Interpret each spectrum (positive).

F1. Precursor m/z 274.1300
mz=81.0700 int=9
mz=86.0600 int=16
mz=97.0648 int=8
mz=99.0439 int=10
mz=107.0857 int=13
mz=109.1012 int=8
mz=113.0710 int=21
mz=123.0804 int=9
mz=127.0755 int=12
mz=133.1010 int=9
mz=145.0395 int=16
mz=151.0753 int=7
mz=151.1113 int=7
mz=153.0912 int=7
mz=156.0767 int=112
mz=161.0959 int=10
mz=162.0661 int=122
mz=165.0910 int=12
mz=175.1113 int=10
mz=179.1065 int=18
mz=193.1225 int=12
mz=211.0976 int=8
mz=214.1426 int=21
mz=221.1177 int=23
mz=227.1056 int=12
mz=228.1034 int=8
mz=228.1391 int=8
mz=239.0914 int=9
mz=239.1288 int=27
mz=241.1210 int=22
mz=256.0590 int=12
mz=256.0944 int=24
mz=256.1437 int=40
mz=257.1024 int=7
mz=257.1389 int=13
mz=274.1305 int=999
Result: [M+H]+ of C13H15N5O2, probably 6-anilino-4-morpholin-4-yl-1H-1,3,5-triazin-2-one, O=c1nc(N2CCOCC2)nc(Nc2ccccc2)[nH]1. Elutes at 4.7 min.
Fragment ions: 81.0700 C6H9+ loss of C7H7N5O2; 86.0600 C4H8NO+ loss of C9H8N4O; 97.0648 C6H9O+ loss of C7H7N5O; 99.0439 C5H7O2+ loss of C8H9N5; 107.0857 C8H11+ loss of C5H5N5O2; 109.1012 C8H13+ loss of C5H3N5O2; 113.0710 C5H9N2O+ loss of C8H7N3O; 127.0755 C7H11O2+ loss of C6H5N5; 133.1010 C10H13+ loss of C3H3N5O2; 145.0395 C8H5N2O+ loss of C5H11N3O; 151.0753 C9H11O2+ loss of C4H5N5; 151.1113 C10H15O+ loss of C3HN5O; 153.0912 C9H13O2+ loss of C4H3N5; 156.0767 C6H10N3O2+ loss of C7H6N2; 162.0661 C8H8N3O+ loss of C5H8N2O; 165.0910 C10H13O2+ loss of C3H3N5; 211.0976 C12H11N4+ loss of CH5NO2; 257.1024 C13H13N4O2+ loss of NH3; 274.1305 C13H16N5O2+ precursor
Ranked candidates for C13H15N5O2 [M+H]+: 6-anilino-4-morpholin-4-yl-1H-1,3,5-triazin-2-one, O=c1nc(N2CCOCC2)nc(Nc2ccccc2)[nH]1, p=0.70; not listed, p=0.30

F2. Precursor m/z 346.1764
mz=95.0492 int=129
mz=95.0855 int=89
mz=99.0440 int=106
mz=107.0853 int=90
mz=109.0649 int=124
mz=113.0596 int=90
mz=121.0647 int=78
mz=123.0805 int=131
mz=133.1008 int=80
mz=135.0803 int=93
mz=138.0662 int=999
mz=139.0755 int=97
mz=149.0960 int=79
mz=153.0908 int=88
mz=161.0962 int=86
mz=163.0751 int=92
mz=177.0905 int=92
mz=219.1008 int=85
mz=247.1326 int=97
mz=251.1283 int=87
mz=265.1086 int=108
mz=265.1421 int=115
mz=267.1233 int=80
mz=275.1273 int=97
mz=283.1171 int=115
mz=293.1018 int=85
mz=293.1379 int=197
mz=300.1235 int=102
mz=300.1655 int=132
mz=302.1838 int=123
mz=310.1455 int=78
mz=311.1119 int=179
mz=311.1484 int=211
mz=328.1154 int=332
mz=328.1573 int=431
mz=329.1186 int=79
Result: Small ions: 149.0960 C10H13O+, 139.0755 C8H11O2+, 138.0662 C6H8N3O+, 135.0803 C9H11O+, 133.1008 C10H13+, 121.0647 C8H9O+, 113.0596 C6H9O2+, 109.0649 C7H9O+, 107.0853 C8H11+, 99.0440 C5H7O2+, 95.0855 C7H11+, 95.0492 C6H7O+. Formula: undetermined. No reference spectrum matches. Elutes at 4.7 min.

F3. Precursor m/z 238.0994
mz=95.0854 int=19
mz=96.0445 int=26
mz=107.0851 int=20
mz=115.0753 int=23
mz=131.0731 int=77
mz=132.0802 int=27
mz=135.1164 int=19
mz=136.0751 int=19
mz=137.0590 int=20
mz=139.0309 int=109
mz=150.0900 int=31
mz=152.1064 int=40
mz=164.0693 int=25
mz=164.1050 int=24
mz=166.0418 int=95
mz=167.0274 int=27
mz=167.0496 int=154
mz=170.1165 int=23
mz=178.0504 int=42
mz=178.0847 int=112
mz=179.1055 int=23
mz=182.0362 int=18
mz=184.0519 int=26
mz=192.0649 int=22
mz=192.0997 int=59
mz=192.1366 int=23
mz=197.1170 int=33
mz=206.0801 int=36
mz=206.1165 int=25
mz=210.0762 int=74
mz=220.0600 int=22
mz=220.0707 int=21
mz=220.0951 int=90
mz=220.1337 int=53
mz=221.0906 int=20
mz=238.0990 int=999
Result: [M+H-H2O]+ of C13H18ClNO2; a weak lead is hydroxybupropion, CC(NC(C)(C)CO)C(=O)c1cccc(Cl)c1 or something close to it. Elutes at 4.8 min.

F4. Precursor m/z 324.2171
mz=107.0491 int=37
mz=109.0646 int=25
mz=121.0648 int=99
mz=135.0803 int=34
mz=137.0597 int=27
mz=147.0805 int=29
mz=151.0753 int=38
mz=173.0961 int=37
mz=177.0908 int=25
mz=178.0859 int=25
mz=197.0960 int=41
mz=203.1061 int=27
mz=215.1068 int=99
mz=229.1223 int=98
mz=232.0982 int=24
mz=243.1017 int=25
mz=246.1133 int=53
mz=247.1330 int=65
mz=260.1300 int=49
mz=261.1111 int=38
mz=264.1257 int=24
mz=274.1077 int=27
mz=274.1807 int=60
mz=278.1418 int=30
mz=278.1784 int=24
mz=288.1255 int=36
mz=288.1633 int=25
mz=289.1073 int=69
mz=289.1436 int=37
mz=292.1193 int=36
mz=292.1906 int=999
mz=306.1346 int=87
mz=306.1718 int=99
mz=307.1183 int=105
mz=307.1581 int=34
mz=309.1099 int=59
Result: Tentative composition C18H30NO4+. Elutes at 4.8 min.
Fragment ions: 121.0648 C8H9O+; 229.1223 C15H17O2+ loss of C3H13NO2; 247.1330 C15H19O3+ loss of C3H11NO; 274.1807 C17H24NO2+ loss of CH6O2; 292.1906 C17H26NO3+ loss of CH4O

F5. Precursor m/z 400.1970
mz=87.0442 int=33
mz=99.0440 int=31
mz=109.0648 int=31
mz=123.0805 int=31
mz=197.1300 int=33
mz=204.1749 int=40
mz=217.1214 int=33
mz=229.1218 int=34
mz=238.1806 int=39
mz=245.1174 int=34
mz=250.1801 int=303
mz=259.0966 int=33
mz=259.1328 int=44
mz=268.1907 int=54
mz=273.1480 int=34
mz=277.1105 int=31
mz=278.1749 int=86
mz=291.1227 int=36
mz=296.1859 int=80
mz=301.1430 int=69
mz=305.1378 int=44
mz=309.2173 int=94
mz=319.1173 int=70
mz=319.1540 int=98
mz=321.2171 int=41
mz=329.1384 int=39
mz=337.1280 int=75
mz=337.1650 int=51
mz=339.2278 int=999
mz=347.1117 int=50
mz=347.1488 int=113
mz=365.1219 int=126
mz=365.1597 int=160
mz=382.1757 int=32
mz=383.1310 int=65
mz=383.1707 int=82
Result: Composition C19H30NO8+; not identified further. Elutes at 4.8 min.

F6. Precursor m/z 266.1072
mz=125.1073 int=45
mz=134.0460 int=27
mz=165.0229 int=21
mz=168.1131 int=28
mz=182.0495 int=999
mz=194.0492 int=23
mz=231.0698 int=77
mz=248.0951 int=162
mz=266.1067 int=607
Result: [M+H]+ of C11H15N5OS, probably CSc1nc(NCC=C(C)CO)c2[nH]cnc2n1. Likely class: Imidazopyrimidines. Elutes at 4.8 min.
Fragment ions: 125.1073 C7H13N2+ loss of C4H3N3OS; 182.0495 C6H8N5S+ loss of C5H8O; 231.0698 C11H11N4S+ loss of H2O + NH3; 266.1067 C11H16N5OS+ precursor
Ranked candidates for C11H15N5OS [M+H]+: CSc1nc(NCC=C(C)CO)c2[nH]cnc2n1, p=0.80; not listed, p=0.20

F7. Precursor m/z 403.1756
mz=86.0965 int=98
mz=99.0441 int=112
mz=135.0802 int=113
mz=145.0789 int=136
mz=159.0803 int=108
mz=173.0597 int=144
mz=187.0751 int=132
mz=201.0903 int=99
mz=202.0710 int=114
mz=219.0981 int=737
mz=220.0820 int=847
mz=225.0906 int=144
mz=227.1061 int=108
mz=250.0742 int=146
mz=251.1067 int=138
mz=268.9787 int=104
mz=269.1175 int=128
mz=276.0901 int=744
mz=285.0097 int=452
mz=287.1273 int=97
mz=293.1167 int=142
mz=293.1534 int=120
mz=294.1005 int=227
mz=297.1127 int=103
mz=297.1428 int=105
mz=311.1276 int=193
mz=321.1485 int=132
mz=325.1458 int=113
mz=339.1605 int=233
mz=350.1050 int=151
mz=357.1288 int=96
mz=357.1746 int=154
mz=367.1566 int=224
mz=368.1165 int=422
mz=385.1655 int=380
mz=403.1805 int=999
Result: Precursor loses H2O to 385.1655. Small ions: 135.0802 C9H11O+, 99.0441 C5H7O2+, 86.0965 C5H12N+. Formula: undetermined. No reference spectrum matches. Elutes at 4.8 min.

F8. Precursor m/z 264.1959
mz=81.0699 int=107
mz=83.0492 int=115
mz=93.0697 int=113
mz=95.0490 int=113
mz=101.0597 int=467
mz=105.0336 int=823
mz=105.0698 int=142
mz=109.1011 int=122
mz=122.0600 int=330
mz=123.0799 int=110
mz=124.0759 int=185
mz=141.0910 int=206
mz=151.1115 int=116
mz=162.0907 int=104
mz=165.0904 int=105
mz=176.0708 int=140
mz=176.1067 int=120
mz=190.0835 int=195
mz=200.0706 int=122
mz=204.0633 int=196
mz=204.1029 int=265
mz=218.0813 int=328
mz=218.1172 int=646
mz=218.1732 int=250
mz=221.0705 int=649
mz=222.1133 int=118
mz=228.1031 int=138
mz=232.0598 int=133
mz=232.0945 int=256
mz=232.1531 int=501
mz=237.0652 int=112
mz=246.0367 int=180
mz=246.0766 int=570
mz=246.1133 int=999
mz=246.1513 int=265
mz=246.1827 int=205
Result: Tentative composition C16H26NO2+. This scan alone may not settle the call. Elutes at 4.8 min.

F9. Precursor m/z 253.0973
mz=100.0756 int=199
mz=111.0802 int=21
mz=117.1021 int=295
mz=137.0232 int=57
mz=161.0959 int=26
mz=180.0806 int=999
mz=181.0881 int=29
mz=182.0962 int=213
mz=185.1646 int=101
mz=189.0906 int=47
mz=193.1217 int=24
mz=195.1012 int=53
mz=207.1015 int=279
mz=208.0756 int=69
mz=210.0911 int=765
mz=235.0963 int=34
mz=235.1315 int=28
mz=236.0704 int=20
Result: [M+H]+ of C15H12N2O2; best candidate, uncertain: Oxcarbazepine, NC(=O)N1c2ccccc2CC(=O)c2ccccc21. Likely class: Benzazepines. Elutes at 4.9 min.
Fragment ions: 180.0806 C13H10N+ loss of C2H3NO2; 182.0962 C13H12N+ loss of C2HNO2; 208.0756 C14H10NO+ loss of CH3NO; 210.0911 C14H12NO+ loss of HNCO
Ranked candidates for C15H12N2O2 [M+H]+: Oxcarbazepine, NC(=O)N1c2ccccc2CC(=O)c2ccccc21, p=0.57; Carbamazepine-10,11-epoxide, NC(=O)N1c2ccccc2C2OC2c2ccccc21, p=0.19; not listed, p=0.24

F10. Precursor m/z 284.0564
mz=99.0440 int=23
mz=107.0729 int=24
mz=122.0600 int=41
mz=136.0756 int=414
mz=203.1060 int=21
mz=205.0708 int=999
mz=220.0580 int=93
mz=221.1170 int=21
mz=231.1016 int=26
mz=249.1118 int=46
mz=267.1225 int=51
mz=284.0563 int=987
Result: [M+H]+ of C10H12F3NO3S; best candidate, uncertain: Cc1c(OCC(F)(F)F)ccnc1CS(C)(=O)=O. Likely class: Pyridines and derivatives. Elutes at 4.9 min.
Fragment ions: 122.0600 C7H8NO+ loss of C3H5F3O2S; 136.0756 C8H10NO+ loss of C2H3F3O2S; 205.0708 C9H10F3NO+•; 220.0580 C9H9F3NO2+ loss of CH4OS; 284.0563 C10H13F3NO3S+ precursor
Ranked candidates for C10H12F3NO3S [M+H]+: Cc1c(OCC(F)(F)F)ccnc1CS(C)(=O)=O, p=0.55; Cc1c(OCC(F)(F)F)ccnc1CS(=O)CO, p=0.08; not listed, p=0.37

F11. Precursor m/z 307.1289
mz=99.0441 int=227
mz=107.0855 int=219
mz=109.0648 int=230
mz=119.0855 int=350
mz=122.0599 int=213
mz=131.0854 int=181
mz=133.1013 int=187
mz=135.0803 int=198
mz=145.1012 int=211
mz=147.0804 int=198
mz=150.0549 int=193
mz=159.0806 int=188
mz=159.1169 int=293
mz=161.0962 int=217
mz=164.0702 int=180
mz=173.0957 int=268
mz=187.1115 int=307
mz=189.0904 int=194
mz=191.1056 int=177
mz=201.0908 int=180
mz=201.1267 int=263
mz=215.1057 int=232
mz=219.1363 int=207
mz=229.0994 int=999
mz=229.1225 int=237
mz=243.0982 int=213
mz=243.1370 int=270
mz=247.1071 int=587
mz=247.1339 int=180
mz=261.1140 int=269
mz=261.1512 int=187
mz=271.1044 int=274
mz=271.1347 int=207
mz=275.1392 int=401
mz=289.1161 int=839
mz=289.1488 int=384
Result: C15H19N2O5+; most likely C15H18N2O5 as [M+H]+. No structure assigned. Elutes at 4.9 min.
Fragment ions: 99.0441 C5H7O2+; 107.0855 C8H11+; 109.0648 C7H9O+ loss of C8H10N2O4; 119.0855 C9H11+ loss of C6H8N2O5; 122.0599 C7H8NO+ loss of C8H11NO4; 131.0854 C10H11+ loss of C5H8N2O5; 133.1013 C10H13+ loss of C5H6N2O5; 135.0803 C9H11O+ loss of C6H8N2O4; 145.1012 C11H13+ loss of C4H6N2O5; 147.0804 C10H11O+ loss of C5H8N2O4; 150.0549 C8H8NO2+ loss of C7H11NO3; 159.0806 C11H11O+ loss of C4H8N2O4; 159.1169 C12H15+ loss of C3H4N2O5; 161.0962 C11H13O+ loss of C4H6N2O4; 164.0702 C9H10NO2+ loss of C6H9NO3; 173.0957 C12H13O+ loss of C3H6N2O4; 187.1115 C13H15O+ loss of C2H4N2O4; 189.0904 C12H13O2+ loss of C3H6N2O3; 191.1056 C12H15O2+ loss of C3H4N2O3; 201.0908 C13H13O2+ loss of C2H6N2O3; 201.1267 C14H17O+ loss of CH2N2O4; 215.1057 C14H15O2+ loss of CH4N2O3; 243.0982 C10H15N2O5+ loss of C5H4; 247.1071 C13H15N2O3+ loss of C2H4O2

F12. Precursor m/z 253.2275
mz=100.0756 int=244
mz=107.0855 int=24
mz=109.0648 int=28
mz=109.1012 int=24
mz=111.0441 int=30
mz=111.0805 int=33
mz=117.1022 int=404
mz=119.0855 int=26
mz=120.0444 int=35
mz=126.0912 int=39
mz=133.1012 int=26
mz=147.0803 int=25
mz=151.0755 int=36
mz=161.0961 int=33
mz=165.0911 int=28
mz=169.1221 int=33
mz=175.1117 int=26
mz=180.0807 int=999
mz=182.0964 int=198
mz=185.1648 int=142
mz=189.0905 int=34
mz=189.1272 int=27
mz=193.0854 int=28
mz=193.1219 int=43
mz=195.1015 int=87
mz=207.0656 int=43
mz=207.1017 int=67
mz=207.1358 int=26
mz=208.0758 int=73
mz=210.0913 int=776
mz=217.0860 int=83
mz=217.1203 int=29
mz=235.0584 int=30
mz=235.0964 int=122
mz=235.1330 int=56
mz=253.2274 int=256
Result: Precursor loses C5H8 to 185.1648. Small ions: 117.1022 C5H13N2O+, 100.0756 C5H10NO+. Formula: undetermined. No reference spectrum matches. Elutes at 4.9 min.

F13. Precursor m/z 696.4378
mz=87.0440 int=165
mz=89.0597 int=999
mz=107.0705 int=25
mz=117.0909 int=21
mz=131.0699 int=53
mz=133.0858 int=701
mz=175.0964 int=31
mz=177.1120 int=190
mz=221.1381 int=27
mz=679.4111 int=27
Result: [M+NH4]+ of C30H62O16, probably HO-PEG15-OH, OCCOCCOCCOCCOCCOCCOCCOCCOCCOCCOCCOCCOCCOCCOCCO. Likely class: Organooxygen compounds. Elutes at 4.9 min.
Fragment ions: 87.0440 C4H7O2+; 89.0597 C4H9O2+; 131.0699 C6H11O3+; 133.0858 C6H13O3+; 177.1120 C8H17O4+
Ranked candidates for C30H62O16 [M+NH4]+: HO-PEG15-OH, OCCOCCOCCOCCOCCOCCOCCOCCOCCOCCOCCOCCOCCOCCOCCO, p=0.89; not listed, p=0.11

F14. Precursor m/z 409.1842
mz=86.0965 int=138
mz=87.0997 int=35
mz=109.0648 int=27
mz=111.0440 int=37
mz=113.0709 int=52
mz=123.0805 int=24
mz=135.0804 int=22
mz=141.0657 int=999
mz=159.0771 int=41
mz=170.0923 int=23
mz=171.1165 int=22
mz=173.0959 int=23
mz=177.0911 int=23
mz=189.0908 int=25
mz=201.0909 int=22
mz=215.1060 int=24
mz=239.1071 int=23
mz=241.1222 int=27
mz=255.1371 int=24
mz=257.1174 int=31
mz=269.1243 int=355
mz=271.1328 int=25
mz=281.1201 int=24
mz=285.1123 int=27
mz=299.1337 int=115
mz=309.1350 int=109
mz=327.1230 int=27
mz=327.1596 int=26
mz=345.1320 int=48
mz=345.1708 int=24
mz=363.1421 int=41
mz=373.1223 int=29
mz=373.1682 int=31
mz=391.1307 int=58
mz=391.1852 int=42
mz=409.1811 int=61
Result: Small ions: 141.0657 C6H9N2O2+, 113.0709 C5H9N2O+, 86.0965 C5H12N+. Formula: undetermined. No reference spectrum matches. Elutes at 4.9 min.

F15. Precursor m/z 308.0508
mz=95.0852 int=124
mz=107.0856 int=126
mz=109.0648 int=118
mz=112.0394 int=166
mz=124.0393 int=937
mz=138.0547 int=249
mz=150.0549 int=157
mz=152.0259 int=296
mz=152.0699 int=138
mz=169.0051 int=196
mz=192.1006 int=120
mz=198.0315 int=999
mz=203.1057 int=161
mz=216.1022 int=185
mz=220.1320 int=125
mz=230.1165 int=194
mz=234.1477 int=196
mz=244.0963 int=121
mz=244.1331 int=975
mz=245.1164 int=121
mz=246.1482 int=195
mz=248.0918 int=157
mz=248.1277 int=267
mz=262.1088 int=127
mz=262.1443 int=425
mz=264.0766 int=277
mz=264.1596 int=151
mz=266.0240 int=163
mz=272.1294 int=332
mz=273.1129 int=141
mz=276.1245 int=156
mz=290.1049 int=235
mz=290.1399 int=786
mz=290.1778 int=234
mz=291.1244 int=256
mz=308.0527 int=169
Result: [M+H]+ of C15H14ClNO2S; best candidate, uncertain: Clopidogrel carboxylic acid, O=C(O)C(c1ccccc1Cl)N1CCc2sccc2C1. Elutes at 4.9 min.

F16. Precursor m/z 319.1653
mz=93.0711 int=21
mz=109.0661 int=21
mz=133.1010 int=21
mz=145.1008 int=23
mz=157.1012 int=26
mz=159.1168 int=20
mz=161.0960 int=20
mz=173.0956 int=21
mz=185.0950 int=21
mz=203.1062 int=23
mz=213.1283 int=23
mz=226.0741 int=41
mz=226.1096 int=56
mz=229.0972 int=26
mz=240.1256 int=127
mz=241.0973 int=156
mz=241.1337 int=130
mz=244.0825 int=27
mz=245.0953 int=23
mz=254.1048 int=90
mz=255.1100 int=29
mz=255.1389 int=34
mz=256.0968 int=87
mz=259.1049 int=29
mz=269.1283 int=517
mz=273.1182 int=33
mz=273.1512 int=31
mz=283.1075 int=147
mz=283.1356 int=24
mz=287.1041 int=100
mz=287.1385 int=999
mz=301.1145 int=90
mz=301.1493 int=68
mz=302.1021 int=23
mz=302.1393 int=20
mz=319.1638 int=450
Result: Tentative composition C17H23N2O4+. This scan alone may not settle the call. Elutes at 4.9 min.
Fragment ions: 240.1256 C15H16N2O+•; 241.0973 C14H13N2O2+ loss of C3H10O2; 241.1337 C15H17N2O+ loss of C2H6O3; 256.0968 C15H14NO3+ loss of C2H9NO; 269.1283 C16H17N2O2+ loss of CH6O2; 287.1385 C16H19N2O3+ loss of CH4O; 319.1638 C17H23N2O4+ precursor

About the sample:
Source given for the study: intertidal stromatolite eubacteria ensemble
Instrument: Q Exactive
Study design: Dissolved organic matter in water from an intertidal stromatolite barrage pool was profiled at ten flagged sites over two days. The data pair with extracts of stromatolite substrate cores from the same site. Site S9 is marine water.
This injection: setting: stromatolite barrage pool; site: S6; material: pool water (dissolved organic matter); method: C18 reverse phase, positive ESI, Q Exactive
Title: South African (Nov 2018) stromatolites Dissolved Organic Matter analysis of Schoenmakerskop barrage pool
